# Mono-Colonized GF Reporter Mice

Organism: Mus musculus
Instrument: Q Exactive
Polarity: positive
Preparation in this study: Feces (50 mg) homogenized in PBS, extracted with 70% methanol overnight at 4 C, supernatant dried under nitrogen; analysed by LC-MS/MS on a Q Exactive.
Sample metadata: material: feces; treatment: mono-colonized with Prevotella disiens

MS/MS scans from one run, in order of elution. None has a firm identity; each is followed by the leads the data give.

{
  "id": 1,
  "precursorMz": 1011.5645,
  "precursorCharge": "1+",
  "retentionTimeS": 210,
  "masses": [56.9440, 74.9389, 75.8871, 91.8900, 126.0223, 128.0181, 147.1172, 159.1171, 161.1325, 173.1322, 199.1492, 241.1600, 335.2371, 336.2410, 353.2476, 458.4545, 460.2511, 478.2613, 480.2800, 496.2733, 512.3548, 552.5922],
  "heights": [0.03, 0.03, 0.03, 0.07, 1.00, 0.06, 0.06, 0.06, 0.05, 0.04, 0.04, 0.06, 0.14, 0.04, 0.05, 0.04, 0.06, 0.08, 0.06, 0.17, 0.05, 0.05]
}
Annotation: Small ions: 159.1171 C12H15+, 147.1172 C11H15+.

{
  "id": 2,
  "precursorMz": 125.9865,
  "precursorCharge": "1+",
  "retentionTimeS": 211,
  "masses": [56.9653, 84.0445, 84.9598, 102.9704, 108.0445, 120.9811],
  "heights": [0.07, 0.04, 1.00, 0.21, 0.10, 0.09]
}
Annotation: Reads as calcium adduct ion (CaC3H4NO2+).

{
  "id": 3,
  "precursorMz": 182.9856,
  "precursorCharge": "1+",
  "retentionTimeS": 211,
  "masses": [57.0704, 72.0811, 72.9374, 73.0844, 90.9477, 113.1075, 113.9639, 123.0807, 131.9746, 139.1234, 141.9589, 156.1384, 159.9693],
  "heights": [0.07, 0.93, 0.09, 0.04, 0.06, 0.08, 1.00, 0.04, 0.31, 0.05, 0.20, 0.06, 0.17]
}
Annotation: Reads as iron adduct ion (FeC5H7N2O2+).

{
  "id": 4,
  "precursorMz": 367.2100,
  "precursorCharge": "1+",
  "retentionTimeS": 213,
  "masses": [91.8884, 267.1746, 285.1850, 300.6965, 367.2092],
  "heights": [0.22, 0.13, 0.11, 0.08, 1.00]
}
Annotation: Ion formula probably C18H32NaO6+. This scan alone may not settle the call.

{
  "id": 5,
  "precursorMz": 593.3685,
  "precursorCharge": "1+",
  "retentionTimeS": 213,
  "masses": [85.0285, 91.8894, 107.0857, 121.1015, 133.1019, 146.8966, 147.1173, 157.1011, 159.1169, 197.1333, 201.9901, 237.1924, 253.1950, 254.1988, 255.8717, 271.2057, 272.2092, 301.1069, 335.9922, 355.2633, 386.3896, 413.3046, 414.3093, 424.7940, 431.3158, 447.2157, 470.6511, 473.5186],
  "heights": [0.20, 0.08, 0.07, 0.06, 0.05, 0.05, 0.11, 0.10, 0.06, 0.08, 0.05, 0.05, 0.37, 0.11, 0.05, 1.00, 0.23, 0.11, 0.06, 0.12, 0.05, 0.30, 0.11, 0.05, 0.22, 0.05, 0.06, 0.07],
  "ann": ["C4H5O2+", "", "C8H11+", "C9H13+", "C10H13+", "", "C11H15+", "C12H13+", "C12H15+", "C15H17+", "", "", "C19H25+", "", "", "C19H27O+", "", "C17H17O5+", "", "C24H35O2+", "", "C27H41O3+ (C6H12O6 lost)", "", "", "C27H43O4+ (C6H10O5 lost)", "", "", ""]
}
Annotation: Ion C33H53O9+, likely [M+H]+ of C33H52O9; structure open. Likely class: Steroids and steroid derivatives.

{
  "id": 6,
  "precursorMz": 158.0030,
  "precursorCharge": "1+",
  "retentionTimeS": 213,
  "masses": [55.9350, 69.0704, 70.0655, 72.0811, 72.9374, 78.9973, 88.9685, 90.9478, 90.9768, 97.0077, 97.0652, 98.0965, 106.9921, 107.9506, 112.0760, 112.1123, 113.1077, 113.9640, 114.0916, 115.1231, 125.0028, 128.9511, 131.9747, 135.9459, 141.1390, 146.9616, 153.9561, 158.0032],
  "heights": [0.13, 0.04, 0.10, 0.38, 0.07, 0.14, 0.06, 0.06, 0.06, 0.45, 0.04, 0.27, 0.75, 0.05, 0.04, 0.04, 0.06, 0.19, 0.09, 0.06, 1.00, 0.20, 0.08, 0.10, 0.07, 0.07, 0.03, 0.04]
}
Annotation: Unknown.

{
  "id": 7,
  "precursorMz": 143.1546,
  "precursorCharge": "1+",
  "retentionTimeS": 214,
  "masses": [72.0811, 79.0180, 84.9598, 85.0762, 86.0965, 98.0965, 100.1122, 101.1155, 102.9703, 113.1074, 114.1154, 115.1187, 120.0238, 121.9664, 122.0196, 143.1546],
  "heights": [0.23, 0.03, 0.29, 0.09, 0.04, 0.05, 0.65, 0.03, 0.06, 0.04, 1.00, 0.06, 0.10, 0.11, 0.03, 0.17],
  "ann": ["C4H10N+ (C4H9N lost)", "", "", "C4H9N2+ (C4H10 lost)", "", "C6H12N+ (C2H7N lost)", "C6H14N+ (C2H5N lost)", "", "", "C6H13N2+ (C2H6 lost)", "", "", "", "", "", "C8H19N2+ precursor"]
}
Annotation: Ion C8H19N2+, likely [M+H]+ of C8H18N2; structure open.

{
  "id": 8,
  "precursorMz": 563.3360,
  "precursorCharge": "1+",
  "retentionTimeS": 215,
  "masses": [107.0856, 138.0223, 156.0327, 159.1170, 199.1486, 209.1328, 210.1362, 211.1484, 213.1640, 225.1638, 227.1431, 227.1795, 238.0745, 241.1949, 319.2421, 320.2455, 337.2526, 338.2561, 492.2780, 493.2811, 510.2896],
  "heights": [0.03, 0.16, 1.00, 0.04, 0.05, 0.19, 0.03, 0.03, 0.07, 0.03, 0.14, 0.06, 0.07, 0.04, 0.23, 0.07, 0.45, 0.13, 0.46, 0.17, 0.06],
  "ann": ["", "C3H8NO3S+", "C3H10NO4S+", "C12H15+", "C15H19+", "", "", "", "C16H21+", "", "C16H19O+", "C17H23+", "C8H16NO5S+ (piece *C(C)CCC(=O)NC(CO)CS(=O)(=O)O)", "", "", "", "", "", "C27H42NO5S+ (H9NO3 lost)", "", "C27H44NO6S+ (2 H2O + NH3 lost)"]
}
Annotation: [M+NH4]+ of C27H47NO8S, probably CC(CCC(=O)NC(CO)CS(=O)(=O)O)C1CCC2C3C(O)CC4CC(O)CCC4(C)C3CC(O)C12C.
Structure candidates for C27H47NO8S [M+NH4]+, most likely first: 0.70 CC(CCC(=O)NC(CO)CS(=O)(=O)O)C1CCC2C3C(O)CC4CC(O)CCC4(C)C3CC(O)C12C; 0.30 something else

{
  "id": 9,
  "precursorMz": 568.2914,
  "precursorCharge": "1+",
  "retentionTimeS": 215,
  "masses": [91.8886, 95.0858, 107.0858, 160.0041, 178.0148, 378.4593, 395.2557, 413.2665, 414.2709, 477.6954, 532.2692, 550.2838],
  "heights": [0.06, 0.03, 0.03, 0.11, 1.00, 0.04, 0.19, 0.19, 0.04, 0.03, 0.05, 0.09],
  "ann": ["", "", "", "", "", "", "", "C24H38NaO4+ (C3H9NO4S lost)", "", "", "", "C27H45NNaO7S+ (H2O lost)"]
}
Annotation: [M+Na]+ of C27H47NO8S; best candidate, uncertain: CC(CCC(=O)NC(CO)CS(=O)(=O)O)C1CCC2C3C(O)CC4CC(O)CCC4(C)C3CC(O)C12C. Likely class: Steroids and steroid derivatives.
Structure candidates for C27H47NO8S [M+Na]+, most likely first: 0.66 CC(CCC(=O)NC(CO)CS(=O)(=O)O)C1CCC2C3C(O)CC4CC(O)CCC4(C)C3CC(O)C12C; 0.34 something else

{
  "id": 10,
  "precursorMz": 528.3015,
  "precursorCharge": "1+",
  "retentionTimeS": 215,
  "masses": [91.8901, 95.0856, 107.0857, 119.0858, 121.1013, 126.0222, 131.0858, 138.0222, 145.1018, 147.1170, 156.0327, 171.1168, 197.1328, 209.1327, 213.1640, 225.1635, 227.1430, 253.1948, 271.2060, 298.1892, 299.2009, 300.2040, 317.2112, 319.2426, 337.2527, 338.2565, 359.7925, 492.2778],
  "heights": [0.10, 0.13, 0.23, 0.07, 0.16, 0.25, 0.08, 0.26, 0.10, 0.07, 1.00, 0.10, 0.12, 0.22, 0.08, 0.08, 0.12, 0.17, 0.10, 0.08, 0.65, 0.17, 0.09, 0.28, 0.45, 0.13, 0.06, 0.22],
  "ann": ["", "C7H11+", "C8H11+", "C9H11+", "C9H13+", "C2H8NO3S+", "C10H11+", "C3H8NO3S+", "C11H13+", "C11H15+", "C3H10NO4S+", "C13H15+", "C15H17+", "C16H17+", "C16H21+", "C17H21+", "C16H19O+", "C19H25+", "C19H27O+", "", "C20H27O2+", "", "C20H29O3+", "C24H31+", "C24H33O+ (C3H13NO6S lost)", "", "", "C27H42NO5S+ (2 H2O lost)"]
}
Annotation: Ion formula probably C27H46NO7S+. Another ion of the same compound would help confirm this.

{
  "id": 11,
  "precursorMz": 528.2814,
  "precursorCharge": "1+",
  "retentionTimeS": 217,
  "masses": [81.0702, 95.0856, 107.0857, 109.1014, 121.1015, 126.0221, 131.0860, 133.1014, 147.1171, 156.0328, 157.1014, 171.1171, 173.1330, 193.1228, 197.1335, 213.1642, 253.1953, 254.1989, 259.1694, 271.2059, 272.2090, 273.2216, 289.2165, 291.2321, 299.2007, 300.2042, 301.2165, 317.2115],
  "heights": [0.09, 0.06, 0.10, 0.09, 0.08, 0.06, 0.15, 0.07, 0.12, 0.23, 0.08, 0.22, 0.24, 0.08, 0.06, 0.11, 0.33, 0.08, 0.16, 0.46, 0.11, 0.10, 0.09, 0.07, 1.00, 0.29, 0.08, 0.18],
  "ann": ["C6H9+", "C7H11+", "C8H11+", "C8H13+", "C9H13+", "", "C10H11+", "C10H13+", "C11H15+", "", "C12H13+", "C13H15+", "C13H17+", "C12H17O2+", "C15H17+", "C16H21+", "C19H25+", "", "C17H23O2+", "C19H27O+", "", "C19H29O+", "C19H29O2+", "C19H31O2+", "C20H27O2+", "", "C20H29O2+", "C20H29O3+"]
}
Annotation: Ion formula probably C26H42NO10+.

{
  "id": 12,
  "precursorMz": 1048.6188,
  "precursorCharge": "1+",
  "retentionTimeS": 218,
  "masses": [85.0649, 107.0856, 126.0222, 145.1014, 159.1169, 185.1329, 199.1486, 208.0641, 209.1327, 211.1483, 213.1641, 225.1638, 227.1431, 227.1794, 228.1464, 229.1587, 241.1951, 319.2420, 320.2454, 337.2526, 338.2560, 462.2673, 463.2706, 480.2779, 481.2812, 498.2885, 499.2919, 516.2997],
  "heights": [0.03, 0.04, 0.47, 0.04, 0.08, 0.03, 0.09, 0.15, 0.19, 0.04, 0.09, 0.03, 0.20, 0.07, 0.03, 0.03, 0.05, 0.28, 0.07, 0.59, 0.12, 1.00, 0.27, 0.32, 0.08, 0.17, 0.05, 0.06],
  "ann": ["", "", "C2H8NO3S+", "", "C12H15+", "", "C15H19+", "C7H14NO4S+", "", "C16H19+", "C16H21+", "", "C16H19O+", "C17H23+", "", "", "C18H25+", "", "", "", "", "", "", "", "", "", "", ""]
}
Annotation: Likely Taurocholic acid, CC(CCC(=O)NCCS(=O)(=O)O)C1CCC2C3C(O)CC4CC(O)CCC4(C)C3CC(O)C12C or a close isomer (C26H45NO7S, [2M+NH4]+). Likely class: Steroids and steroid derivatives. Another ion of the same compound would help confirm this.

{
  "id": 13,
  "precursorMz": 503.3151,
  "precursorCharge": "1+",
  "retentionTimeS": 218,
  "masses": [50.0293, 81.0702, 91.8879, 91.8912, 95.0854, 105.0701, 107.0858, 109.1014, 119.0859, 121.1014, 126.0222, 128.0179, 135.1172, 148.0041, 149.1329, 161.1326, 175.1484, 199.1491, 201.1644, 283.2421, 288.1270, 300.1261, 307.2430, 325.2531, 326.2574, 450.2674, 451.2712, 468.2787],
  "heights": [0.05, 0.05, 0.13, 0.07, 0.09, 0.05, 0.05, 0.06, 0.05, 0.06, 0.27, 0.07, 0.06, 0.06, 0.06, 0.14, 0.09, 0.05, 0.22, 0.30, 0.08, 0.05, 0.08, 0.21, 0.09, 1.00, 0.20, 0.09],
  "ann": ["", "C6H9+", "", "", "C7H11+", "C8H9+", "C8H11+", "C8H13+", "C9H11+", "C9H13+", "C2H8NO3S+", "", "C10H15+", "", "C11H17+", "C12H17+", "C13H19+", "C15H19+", "C15H21+", "", "C13H22NO4S+", "C14H22NO4S+", "", "C23H33O+ (C2H14N2O5S lost)", "", "C25H40NO4S+ (2 H2O + NH3 lost)", "", "C25H42NO5S+ (H2O + NH3 lost)"]
}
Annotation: [M+NH4]+ of C25H43NO6S; best candidate, uncertain: CC(CC(=O)NCCS(=O)(=O)O)C1CCC2C3C(O)CC4CC(O)CCC4(C)C3CCC12C. Likely class: Steroids and steroid derivatives.
Structure candidates for C25H43NO6S [M+NH4]+, most likely first: 0.58 CC(CC(=O)NCCS(=O)(=O)O)C1CCC2C3C(O)CC4CC(O)CCC4(C)C3CCC12C; 0.08 CC(CC(=O)NCCS(=O)(=O)O)C1CCC2C1C(C)CC1C2C(O)CC2CC(O)CCC21C; 0.34 something else

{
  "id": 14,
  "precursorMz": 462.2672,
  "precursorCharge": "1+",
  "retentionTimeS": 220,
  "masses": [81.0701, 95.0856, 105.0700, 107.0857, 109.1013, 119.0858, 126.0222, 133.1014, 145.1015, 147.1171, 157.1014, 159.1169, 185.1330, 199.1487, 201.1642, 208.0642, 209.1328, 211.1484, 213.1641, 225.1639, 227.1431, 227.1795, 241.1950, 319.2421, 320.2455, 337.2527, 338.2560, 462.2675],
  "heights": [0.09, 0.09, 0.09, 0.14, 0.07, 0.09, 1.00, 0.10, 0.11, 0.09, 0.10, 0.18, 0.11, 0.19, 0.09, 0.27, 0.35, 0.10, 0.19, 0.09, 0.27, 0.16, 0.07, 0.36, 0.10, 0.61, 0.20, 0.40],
  "ann": ["C6H9+", "C7H11+", "C8H9+", "C8H11+", "C8H13+", "C9H11+", "C2H8NO3S+", "C10H13+", "C11H13+", "C11H15+", "C12H13+", "C12H15+", "C14H17+", "C15H19+", "C15H21+", "C7H14NO4S+", "C16H17+", "C16H19+", "C16H21+", "C17H21+", "C16H19O+", "C17H23+", "C18H25+", "C24H31+ (C2H9NO4S lost)", "", "C24H33O+ (C2H7NO3S lost)", "", "C26H40NO4S+ precursor"]
}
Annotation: Ion formula probably C26H40NO4S+.

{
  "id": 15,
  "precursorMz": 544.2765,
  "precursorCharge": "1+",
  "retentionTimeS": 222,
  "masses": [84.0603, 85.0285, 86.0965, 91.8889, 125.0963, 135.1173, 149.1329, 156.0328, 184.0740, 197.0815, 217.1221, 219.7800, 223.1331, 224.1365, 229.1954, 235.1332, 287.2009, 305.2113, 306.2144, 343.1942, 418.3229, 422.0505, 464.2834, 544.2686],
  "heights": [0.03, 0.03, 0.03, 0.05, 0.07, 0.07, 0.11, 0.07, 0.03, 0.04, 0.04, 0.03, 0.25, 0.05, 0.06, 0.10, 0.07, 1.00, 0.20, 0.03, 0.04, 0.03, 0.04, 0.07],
  "ann": ["", "", "", "", "C8H13O+", "C10H15+", "C11H17+", "", "", "C10H13O4+", "", "", "C13H19O3+", "", "C17H25+", "C14H19O3+", "C19H27O2+", "C19H29O3+", "", "", "", "", "", ""]
}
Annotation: Ion formula probably C26H42NO11+.

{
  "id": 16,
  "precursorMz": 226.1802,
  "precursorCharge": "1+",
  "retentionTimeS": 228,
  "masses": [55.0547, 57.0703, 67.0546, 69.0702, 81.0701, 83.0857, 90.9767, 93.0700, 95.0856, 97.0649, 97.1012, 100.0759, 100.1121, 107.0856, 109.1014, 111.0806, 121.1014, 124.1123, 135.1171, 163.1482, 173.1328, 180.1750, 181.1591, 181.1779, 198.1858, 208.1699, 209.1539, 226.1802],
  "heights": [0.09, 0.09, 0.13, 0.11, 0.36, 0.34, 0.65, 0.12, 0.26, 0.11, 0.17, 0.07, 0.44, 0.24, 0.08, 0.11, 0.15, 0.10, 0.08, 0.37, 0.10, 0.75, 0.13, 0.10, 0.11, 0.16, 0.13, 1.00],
  "ann": ["C4H7+ (C9H17NO2 lost)", "C4H9+ (C9H15NO2 lost)", "C5H7+ (C8H17NO2 lost)", "C5H9+ (C8H15NO2 lost)", "C6H9+ (C7H15NO2 lost)", "C6H11+ (C7H13NO2 lost)", "", "C7H9+ (C6H15NO2 lost)", "C7H11+ (C6H13NO2 lost)", "C6H9O+ (C7H15NO lost)", "C7H13+ (C6H11NO2 lost)", "C5H10NO+ (C8H14O lost)", "C6H14N+ (C7H10O2 lost)", "C8H11+ (C5H13NO2 lost)", "C8H13+ (C5H11NO2 lost)", "C7H11O+ (C6H13NO lost)", "C9H13+ (C4H11NO2 lost)", "C8H14N+ (C5H10O2 lost)", "C10H15+ (C3H9NO2 lost)", "C12H19+ (CH5NO2 lost)", "C13H17+ (2 H2O + NH3 lost)", "C12H22N+ (CH2O2 lost)", "C12H21O+ (CH3NO lost)", "", "C12H24NO+ (CO lost)", "C13H22NO+ (H2O lost)", "C13H21O2+ (NH3 lost)", "C13H24NO2+ precursor"]
}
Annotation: Ion formula probably C13H24NO2+.

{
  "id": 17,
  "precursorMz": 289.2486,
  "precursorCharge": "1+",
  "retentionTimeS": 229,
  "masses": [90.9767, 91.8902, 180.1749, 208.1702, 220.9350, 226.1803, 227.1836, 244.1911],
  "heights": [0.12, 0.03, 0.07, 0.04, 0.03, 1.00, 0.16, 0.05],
  "ann": ["", "", "C12H22N+ (C3H11NO3 lost)", "", "", "C13H24NO2+ (C2H9NO lost)", "", "C13H26NO3+ (C2H7N lost)"]
}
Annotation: Ion formula probably C15H33N2O3+.

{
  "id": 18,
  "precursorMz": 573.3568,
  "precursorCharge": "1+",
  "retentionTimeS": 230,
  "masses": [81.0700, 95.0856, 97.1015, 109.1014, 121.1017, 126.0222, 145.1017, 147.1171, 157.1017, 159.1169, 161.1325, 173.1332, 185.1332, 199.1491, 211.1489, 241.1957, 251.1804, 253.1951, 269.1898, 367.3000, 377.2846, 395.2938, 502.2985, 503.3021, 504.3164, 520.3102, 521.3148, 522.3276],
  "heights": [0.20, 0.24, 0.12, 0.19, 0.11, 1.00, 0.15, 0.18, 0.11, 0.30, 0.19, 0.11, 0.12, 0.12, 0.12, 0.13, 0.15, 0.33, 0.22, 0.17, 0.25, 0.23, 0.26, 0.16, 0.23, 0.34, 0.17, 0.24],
  "ann": ["C6H9+", "C7H11+", "C7H13+", "C8H13+", "C9H13+", "C2H8NO3S+", "C11H13+", "C11H15+", "C12H13+", "C12H15+", "C12H17+", "C13H17+", "C14H17+", "C15H19+", "C16H19+", "C18H25+", "", "C19H25+", "C19H25O+", "C26H39O+", "", "", "C29H44NO4S+ (H9NO3 lost)", "", "", "C29H46NO5S+ (2 H2O + NH3 lost)", "", ""]
}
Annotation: Ion C29H53N2O7S+, likely [M+NH4]+ of C29H49NO7S; structure open. Likely class: Steroids and steroid derivatives.

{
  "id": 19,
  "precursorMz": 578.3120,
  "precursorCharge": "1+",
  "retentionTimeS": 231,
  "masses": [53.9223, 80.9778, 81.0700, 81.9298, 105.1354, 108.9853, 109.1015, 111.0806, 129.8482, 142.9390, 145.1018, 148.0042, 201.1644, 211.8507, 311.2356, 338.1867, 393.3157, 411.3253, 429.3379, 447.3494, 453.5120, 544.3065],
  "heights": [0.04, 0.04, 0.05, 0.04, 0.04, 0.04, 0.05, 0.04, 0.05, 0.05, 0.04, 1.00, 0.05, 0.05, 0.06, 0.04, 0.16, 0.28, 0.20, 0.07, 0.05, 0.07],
  "ann": ["", "", "C6H9+", "", "", "", "C8H13+", "C7H11O+", "", "", "C11H13+", "", "C15H21+", "", "C20H32NaO+", "", "", "", "C28H45O3+ (CH4NNaO4S lost)", "C28H47O4+ (CH2NNaO3S lost)", "", ""]
}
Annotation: Ion formula probably C29H49NNaO7S+.
